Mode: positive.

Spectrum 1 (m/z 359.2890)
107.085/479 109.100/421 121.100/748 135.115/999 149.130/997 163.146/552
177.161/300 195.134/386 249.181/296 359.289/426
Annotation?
Formula candidates: C19H39N2O4+, score 0.47. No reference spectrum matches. It comes off at 599 s.

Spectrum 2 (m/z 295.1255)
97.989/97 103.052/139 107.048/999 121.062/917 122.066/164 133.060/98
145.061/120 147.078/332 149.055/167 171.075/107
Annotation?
Ion formula probably C14H19N2O5+. Estimated probability 0.65. It comes off at 407 s.
Annotated peaks: 103.052 = C3H7N2O2+; 107.048 = C7H7O+; 121.062 = C3H9N2O3+; 133.060 = C4H9N2O3+; 145.061 = C5H9N2O3+; 147.078 = C5H11N2O3+; 149.055 = C4H9N2O4+; 171.075 = C7H11N2O3+

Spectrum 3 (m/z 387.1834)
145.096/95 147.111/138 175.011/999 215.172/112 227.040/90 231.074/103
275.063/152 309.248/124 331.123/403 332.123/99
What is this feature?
Neutral losses: C4H8 to 331.123. Low-mass fragments fit 147.111 C6H15N2O2+. No formula scored well. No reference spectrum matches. It comes off at 476 s.

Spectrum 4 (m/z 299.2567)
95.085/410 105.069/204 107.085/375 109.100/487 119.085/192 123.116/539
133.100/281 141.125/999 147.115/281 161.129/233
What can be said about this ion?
Ion formula probably C18H35O3+. Likely class: Fatty Acyls. Estimated probability 0.90. It comes off at 641 s.
Annotated peaks: 95.085 = C7H11+; 105.069 = C8H9+; 107.085 = C8H11+; 109.100 = C8H13+; 119.085 = C9H11+; 123.116 = C9H15+; 133.100 = C10H13+; 147.115 = C11H15+

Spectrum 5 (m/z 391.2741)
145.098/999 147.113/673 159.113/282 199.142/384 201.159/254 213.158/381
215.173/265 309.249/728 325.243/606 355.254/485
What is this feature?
Neutral losses: 2 H2O to 355.254. No formula scored well. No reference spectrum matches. It comes off at 481 s.

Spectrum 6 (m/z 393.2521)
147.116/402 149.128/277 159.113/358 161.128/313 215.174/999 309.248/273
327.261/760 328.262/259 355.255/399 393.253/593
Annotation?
No formula scored well. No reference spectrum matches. It comes off at 447 s.

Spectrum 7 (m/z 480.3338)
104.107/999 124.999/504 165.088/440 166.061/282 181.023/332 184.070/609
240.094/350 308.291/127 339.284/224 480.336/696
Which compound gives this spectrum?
Low-mass fragments fit 104.107 C5H14NO+. Commonly read as 104.107 (choline), though other structures fit. No formula scored well. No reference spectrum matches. It comes off at 567 s.

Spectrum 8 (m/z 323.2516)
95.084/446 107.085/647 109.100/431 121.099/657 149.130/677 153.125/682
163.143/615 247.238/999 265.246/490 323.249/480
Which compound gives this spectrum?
Ion formula probably C18H36NaO3+. This scan alone may not settle the call. Estimated probability 0.62. It comes off at 620 s.
Annotated peaks: 153.125 = C8H18NaO+
Ranked candidates for C18H36O3 [M+Na]+: 18-hydroxyoctadecanoic acid, O=C(O)CCCCCCCCCCCCCCCCCO, p=0.13; 10(S)-Hydroxyoctadecanoic acid, CCCCCCCCC(O)CCCCCCCCC(=O)O, p=0.06; other, p=0.81

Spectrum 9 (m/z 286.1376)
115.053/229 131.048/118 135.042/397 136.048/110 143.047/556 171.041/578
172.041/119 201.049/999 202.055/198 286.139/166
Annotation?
No formula scored well. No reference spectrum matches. It comes off at 457 s.

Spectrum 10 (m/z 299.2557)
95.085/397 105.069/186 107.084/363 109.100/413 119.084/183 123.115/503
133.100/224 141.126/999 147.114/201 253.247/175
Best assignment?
[M+H]+ of C18H34O3; best candidate, uncertain: 10-Oxooctadecanoic acid, CCCCCCCCC(=O)CCCCCCCCC(=O)O. Likely class: Fatty Acyls. Estimated probability 0.62. It comes off at 640 s.
Annotated peaks: 95.085 = C7H11+; 105.069 = C8H9+; 107.084 = C8H11+; 109.100 = C8H13+; 119.084 = C9H11+; 123.115 = C9H15+; 133.100 = C10H13+; 141.126 = C9H17O+
Ranked candidates for C18H34O3 [M+H]+: 10-Oxooctadecanoic acid, CCCCCCCCC(=O)CCCCCCCCC(=O)O, p=0.62; other, p=0.38

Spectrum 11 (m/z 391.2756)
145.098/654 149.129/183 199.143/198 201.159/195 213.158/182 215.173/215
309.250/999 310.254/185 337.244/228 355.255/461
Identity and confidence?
Neutral losses: 2 H2O to 355.255, 3 H2O to 337.244. No formula scored well. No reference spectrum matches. It comes off at 473 s.

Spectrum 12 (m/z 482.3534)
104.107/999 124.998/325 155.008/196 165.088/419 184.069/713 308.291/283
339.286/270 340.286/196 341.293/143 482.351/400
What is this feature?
Ion formula probably C24H51NO6P+. The selected precursor is its M+2 isotope peak. It comes off at 562 s.

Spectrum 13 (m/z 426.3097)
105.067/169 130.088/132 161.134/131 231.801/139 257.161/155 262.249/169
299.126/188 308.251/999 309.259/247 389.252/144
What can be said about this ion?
Low-mass fragments fit 130.088 C6H12NO2+. No formula scored well. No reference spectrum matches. It comes off at 456 s.

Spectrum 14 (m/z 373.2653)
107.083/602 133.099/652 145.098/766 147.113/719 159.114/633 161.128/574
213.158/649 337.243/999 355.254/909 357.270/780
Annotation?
Neutral losses: H2O to 355.254, 2 H2O to 337.243. No formula scored well. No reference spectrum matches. It comes off at 508 s.

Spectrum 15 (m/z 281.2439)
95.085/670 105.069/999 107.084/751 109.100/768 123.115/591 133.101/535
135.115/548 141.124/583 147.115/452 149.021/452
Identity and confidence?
The ion is C18H33O2+. This scan alone may not settle the call. Estimated probability 0.98. It comes off at 642 s.
Annotated peaks: 95.085 = C7H11+; 105.069 = C8H9+; 107.084 = C8H11+; 109.100 = C8H13+; 123.115 = C9H15+; 133.101 = C10H13+

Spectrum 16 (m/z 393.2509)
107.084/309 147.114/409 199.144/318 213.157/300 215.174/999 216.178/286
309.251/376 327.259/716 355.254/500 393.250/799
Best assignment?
No formula scored well. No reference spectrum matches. It comes off at 446 s.

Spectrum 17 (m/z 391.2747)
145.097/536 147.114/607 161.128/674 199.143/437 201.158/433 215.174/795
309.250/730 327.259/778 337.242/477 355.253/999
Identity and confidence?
Neutral losses: 2 H2O to 355.253, 3 H2O to 337.242, CH2O2 + H2O to 327.259. No formula scored well. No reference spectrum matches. It comes off at 455 s.

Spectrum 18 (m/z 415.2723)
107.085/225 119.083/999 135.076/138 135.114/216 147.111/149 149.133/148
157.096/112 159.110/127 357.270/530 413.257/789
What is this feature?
Ion formula probably C24H38NaO4+. The selected precursor is its M+2 isotope peak. It comes off at 470 s.

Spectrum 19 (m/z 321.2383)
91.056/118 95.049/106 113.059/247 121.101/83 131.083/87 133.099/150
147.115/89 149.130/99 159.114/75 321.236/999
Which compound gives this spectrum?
Formula candidates: C15H33N2O5+, score 0.23. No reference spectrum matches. It comes off at 640 s.

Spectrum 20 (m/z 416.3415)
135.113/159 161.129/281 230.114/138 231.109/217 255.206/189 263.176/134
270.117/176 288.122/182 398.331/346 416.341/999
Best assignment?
Neutral losses: H2O to 398.331. No formula scored well. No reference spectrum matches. It comes off at 407 s.

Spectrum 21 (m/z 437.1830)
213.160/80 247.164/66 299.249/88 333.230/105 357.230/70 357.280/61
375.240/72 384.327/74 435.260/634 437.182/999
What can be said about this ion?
Neutral losses: SO3 to 357.230. No formula scored well. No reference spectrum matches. It comes off at 503 s.

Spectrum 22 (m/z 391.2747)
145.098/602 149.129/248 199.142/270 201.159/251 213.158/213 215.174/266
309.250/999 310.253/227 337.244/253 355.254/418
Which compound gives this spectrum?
Neutral losses: 2 H2O to 355.254, 3 H2O to 337.244. No formula scored well. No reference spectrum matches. It comes off at 474 s.

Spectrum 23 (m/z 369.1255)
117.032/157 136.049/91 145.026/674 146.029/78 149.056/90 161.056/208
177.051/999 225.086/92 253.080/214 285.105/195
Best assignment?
Formula candidates: C14H22N2NaO8+, score 0.08. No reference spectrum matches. It comes off at 477 s.

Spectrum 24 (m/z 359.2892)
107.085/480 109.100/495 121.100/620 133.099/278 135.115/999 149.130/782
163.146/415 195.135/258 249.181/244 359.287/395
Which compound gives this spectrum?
Formula candidates: C19H39N2O4+, score 0.65. Top candidate: [M+H]+ of C19H38N2O4. If C19H39N2O4+: fragments: 249.181 C11H25N2O4+, 195.135 C7H19N2O4+, 163.146 C7H19N2O2+, 149.130 C6H17N2O2+, 135.115 C5H15N2O2+, 121.100 C9H13+, 109.100 C8H13+, 107.085 C8H11+. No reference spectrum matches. It comes off at 601 s.

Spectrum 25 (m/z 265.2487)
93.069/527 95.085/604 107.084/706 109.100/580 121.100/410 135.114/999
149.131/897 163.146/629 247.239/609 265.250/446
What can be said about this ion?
Ion formula probably C16H34NaO+. This ion alone may not settle the call. It comes off at 619 s.

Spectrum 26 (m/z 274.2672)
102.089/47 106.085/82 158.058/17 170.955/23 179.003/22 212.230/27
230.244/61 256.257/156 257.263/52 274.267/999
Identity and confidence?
Neutral losses: H2O to 256.257. No formula scored well. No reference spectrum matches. It comes off at 421 s.

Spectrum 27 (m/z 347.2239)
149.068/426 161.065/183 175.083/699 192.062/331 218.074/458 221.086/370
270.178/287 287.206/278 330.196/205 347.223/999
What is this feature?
Neutral losses: NH3 to 330.196, C2H4O2 to 287.206. No formula scored well. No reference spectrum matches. It comes off at 428 s.

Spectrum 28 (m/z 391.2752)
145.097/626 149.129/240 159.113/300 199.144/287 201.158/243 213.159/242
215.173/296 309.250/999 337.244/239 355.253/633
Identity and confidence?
Neutral losses: 2 H2O to 355.253, 3 H2O to 337.244. No formula scored well. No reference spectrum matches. It comes off at 469 s.

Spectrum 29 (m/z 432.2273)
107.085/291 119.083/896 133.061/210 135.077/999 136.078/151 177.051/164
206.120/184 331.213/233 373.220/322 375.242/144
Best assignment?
Ion formula probably C21H30N5O5+. This spectrum alone may not be enough to confirm it. Estimated probability 0.56. It comes off at 497 s.
Annotated peaks: 107.085 = C8H11+; 133.061 = C4H9N2O3+; 135.077 = C4H11N2O3+; 177.051 = C5H9N2O5+; 331.213 = C18H27N4O2+; 373.220 = C20H29N4O3+ loss of CHNO2
Ranked candidates for C21H29N5O5 [M+H]+: CC(C)CC(NC(=O)C(N)CC(N)=O)C(=O)NC(Cc1c[nH]c2ccccc12)C(=O)O, p=0.12; CCC(C)C(NC(=O)C(N)CC(N)=O)C(=O)NC(Cc1c[nH]c2ccccc12)C(=O)O, p=0.04; other, p=0.84

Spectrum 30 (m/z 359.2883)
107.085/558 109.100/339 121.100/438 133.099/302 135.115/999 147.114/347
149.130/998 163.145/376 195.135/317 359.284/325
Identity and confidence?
Formula candidates: C19H39N2O4+, score 0.86. Top candidate: [M+H]+ of C19H38N2O4. If C19H39N2O4+: main product ions: 195.135 C7H19N2O4+, 163.145 C7H19N2O2+, 149.130 C6H17N2O2+, 147.114 C6H15N2O2+, 135.115 C10H15+, 121.100 C9H13+, 109.100 C8H13+, 107.085 C8H11+. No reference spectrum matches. It comes off at 590 s.

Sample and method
Source: Homo sapiens
Mass spectrometer: maXis
Study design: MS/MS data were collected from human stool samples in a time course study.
Material: stool
Method: maXis instrument, MS/MS
Data set: Human Stool Study from Human Stool
